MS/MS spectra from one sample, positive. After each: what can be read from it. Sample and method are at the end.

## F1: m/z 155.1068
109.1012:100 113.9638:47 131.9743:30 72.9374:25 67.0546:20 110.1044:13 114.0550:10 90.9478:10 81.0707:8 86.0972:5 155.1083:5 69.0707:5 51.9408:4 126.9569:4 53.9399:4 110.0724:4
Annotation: Likely formula C9H14O2 ([M+H]+, ion C9H15O2+). Much of the strong signal is not assigned to this ion. Eluted at 2.8 min.

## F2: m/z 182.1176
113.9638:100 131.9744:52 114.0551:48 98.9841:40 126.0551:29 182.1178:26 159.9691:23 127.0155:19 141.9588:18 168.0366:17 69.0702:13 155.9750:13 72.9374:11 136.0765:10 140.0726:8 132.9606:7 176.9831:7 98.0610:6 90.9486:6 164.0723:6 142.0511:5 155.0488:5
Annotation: Ion formula probably C10H16NO2+. A better scan would help confirm this. Much of the strong signal is not assigned to this ion. Eluted at 2.8 min.

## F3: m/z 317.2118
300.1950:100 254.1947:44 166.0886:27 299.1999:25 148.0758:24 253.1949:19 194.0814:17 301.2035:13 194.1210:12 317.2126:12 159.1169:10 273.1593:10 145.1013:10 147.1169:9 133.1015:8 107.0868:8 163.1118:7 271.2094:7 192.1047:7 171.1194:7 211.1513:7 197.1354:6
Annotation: The ion is C20H29O3+. Much of the strong signal is not assigned to this ion. Eluted at 2.8 min.

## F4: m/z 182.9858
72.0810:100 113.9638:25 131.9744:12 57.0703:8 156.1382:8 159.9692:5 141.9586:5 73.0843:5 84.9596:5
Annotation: Probably not a sample metabolite as such: iron adduct ion, FeC5H7N2O2+. Estimated probability 0.82. Eluted at 2.9 min.

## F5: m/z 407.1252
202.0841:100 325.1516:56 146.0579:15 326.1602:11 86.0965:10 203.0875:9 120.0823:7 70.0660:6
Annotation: Low-mass fragments fit 86.0965 C5H12N+, 70.0660 C4H8N+. Eluted at 2.8 min.

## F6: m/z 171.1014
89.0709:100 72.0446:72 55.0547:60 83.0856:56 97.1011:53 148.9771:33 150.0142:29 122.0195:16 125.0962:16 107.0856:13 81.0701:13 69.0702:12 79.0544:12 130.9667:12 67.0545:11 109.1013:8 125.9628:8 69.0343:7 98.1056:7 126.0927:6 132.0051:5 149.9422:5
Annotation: The ion is C9H15O3+. Eluted at 2.8 min.

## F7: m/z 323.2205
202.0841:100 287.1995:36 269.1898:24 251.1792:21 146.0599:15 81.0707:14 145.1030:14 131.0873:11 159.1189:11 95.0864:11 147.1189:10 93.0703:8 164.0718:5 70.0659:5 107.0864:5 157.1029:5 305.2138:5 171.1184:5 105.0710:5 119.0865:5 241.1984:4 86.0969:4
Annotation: Ion formula probably C19H31O4+. Much of the strong signal is not assigned to this ion. Eluted at 2.8 min.

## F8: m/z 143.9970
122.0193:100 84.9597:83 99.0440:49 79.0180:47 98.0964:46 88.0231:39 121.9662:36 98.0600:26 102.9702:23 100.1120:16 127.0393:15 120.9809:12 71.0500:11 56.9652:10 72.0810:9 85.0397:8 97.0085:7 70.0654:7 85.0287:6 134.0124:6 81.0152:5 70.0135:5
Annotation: Likely inorganic or metal-containing ion. A better scan would help confirm this. Estimated probability 0.78. Eluted at 2.9 min.

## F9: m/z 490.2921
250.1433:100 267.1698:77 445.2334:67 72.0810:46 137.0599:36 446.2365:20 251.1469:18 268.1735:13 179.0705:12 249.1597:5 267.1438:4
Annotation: Ion formula probably C26H40N3O6+. Estimated probability 0.55. Eluted at 2.9 min.
Assigned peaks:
  445.2334 C24H33N2O6+ (loss of C2H7N)
  267.1698 C14H23N2O3+
  250.1433 C14H20NO3+
  249.1597 C14H21N2O2+
  179.0705 C10H11O3+
  137.0599 C8H9O2+
  72.0810 C4H10N+

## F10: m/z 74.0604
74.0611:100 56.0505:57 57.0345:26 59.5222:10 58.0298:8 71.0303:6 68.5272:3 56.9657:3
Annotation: Likely formula C3H7NO ([M+H]+, ion C3H8NO+). Estimated probability 0.98. Eluted at 2.8 min.
Assigned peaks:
  74.0611 C3H8NO+ (precursor)
  58.0298 C2H4NO+ (loss of CH4)
  57.0345 C3H5O+ (loss of NH3)
  56.0505 C3H6N+ (loss of H2O)
Ranked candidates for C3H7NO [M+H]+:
  26% Aminoacetone, CC(=O)CN
  4% Propanamide, CCC(N)=O
  3% 3-Aminopropanal, NCCC=O
  67% something else

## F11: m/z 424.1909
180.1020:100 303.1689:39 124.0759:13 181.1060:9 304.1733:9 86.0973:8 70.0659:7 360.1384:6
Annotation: Formula candidates: C20H30N3O5S+ 0.13. Low-mass fragments fit 86.0973 C5H12N+, 70.0659 C4H8N+. Eluted at 2.8 min.

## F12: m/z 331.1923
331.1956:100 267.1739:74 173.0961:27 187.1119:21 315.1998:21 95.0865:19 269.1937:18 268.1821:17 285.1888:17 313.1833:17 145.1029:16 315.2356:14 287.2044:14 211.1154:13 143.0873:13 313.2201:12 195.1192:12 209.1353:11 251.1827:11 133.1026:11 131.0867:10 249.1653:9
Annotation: Precursor loses H2O to 313.1833. Low-mass fragments fit 131.0867 C10H11+, 95.0865 C7H11+. Eluted at 2.8 min.

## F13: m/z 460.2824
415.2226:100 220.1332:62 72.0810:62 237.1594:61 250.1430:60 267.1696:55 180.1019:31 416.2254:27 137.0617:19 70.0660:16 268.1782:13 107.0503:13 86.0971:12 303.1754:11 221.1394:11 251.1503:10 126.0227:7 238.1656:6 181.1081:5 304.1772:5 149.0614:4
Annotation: Precursor loses C2H7N to 415.2226. Low-mass fragments fit 107.0503 C7H7O+, 86.0971 C5H12N+, 72.0810 C4H10N+, 70.0660 C4H8N+. Commonly read as 70.0660 (proline immonium), though other structures fit. Eluted at 2.9 min.

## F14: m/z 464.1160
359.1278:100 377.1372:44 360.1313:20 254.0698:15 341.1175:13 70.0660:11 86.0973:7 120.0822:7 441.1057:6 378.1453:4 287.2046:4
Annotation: Low-mass fragments fit 86.0973 C5H12N+, 70.0660 C4H8N+. Eluted at 2.8 min.

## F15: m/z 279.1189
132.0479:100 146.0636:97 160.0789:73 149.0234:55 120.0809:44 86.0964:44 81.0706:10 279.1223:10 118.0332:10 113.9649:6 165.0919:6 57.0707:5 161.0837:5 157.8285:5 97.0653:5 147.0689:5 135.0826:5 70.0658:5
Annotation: Formula candidates: C11H23N2O2S2+ 0.09. Low-mass fragments fit 97.0653 C6H9O+, 86.0964 C5H12N+, 81.0706 C6H9+, 57.0707 C4H9+. Commonly read as 86.0964 (leucine or isoleucine immonium), though other structures fit. Eluted at 2.8 min.

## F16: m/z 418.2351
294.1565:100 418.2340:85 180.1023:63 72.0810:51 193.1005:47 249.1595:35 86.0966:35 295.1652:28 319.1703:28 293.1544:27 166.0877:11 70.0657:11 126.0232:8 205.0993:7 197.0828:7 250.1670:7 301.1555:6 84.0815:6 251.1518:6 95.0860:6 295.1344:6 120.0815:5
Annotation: Low-mass fragments fit 120.0815 C8H10N+, 95.0860 C7H11+, 86.0966 C5H12N+, 84.0815 C5H10N+, 72.0810 C4H10N+, 70.0657 C4H8N+. Commonly read as 86.0966 (leucine or isoleucine immonium), though other structures fit. Eluted at 2.8 min.

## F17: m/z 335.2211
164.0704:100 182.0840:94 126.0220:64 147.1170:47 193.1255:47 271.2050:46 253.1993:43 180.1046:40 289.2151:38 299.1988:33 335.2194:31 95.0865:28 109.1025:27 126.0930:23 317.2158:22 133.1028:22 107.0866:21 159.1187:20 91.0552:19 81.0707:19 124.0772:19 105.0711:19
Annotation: The ion is C20H31O4+. A better scan would help confirm this. Much of the strong signal is not assigned to this ion. Eluted at 2.8 min.

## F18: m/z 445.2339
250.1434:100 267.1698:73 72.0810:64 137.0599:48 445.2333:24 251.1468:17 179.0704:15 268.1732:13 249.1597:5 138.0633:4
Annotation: [M+H]+ of C24H32N2O6; best candidate, uncertain: JBIR-94, COc1cc(CCC(=O)NCCCCNC(=O)CCc2ccc(O)c(OC)c2)ccc1O. Likely class: Phenols. Estimated probability 0.70. Eluted at 2.9 min.
Assigned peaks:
  445.2333 C24H33N2O6+ (precursor)
  267.1698 C14H23N2O3+
  250.1434 C14H20NO3+
  249.1597 C14H21N2O2+
  179.0704 C10H11O3+
  137.0599 C8H9O2+
  72.0810 C4H10N+
Ranked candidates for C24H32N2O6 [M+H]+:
  70% JBIR-94, COc1cc(CCC(=O)NCCCCNC(=O)CCc2ccc(O)c(OC)c2)ccc1O
  30% something else

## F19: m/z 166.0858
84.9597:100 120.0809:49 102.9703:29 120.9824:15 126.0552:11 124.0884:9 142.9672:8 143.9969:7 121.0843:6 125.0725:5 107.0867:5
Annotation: The ion is C9H12NO2+. Much of the strong signal is not assigned to this ion. Eluted at 2.8 min.

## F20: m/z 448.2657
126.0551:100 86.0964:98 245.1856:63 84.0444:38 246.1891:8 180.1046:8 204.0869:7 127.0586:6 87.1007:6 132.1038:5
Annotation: Precursor loses C8H13NO5 to 245.1856. Low-mass fragments fit 86.0964 C5H12N+, 84.0444 C4H6NO+. Commonly read as 86.0964 (leucine or isoleucine immonium), 84.0444 (glutamate or glutamine fragment), though other structures fit. Eluted at 2.9 min.

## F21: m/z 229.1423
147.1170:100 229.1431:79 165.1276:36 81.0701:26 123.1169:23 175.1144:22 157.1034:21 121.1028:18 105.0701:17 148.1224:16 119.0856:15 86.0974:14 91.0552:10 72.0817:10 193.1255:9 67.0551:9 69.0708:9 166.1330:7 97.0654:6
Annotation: Low-mass fragments fit 123.1169 C9H15+, 97.0654 C6H9O+, 86.0974 C5H12N+, 81.0701 C6H9+, 72.0817 C4H10N+, 69.0708 C5H9+, 67.0551 C5H7+. Eluted at 2.9 min.

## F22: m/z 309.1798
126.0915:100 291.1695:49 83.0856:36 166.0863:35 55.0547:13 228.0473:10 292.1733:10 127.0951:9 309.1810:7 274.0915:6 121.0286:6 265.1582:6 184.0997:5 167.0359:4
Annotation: Formula candidates: C16H25N2O4+ 0.76. If right, neutral C16H24N2O4, [M+H]+. If C16H25N2O4+: assigned ions: 291.1695 C16H23N2O3+, 166.0863 C9H12NO2+, 126.0915 C7H12NO+, 121.0286 C7H5O2+, 83.0856 C6H11+, 55.0547 C4H7+. Precursor loses H2O to 291.1695. Eluted at 2.8 min.

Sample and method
Organism: Mus musculus
Acquired on: Q-Exactive
Preparation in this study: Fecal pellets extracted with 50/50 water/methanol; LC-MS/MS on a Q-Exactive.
Extract: 50/50 water/methanol
Setting: On counter
Genotype: LDLR knockout
Latitude and longitude as deposited: 32.84 N, 117.26 W
Cage: 3
Material: feces
Dose: 8 weeks
Treatment: room air control
Medium: high-fat diet
Time: collection 16
Title: Mouse Fecal Metabolites
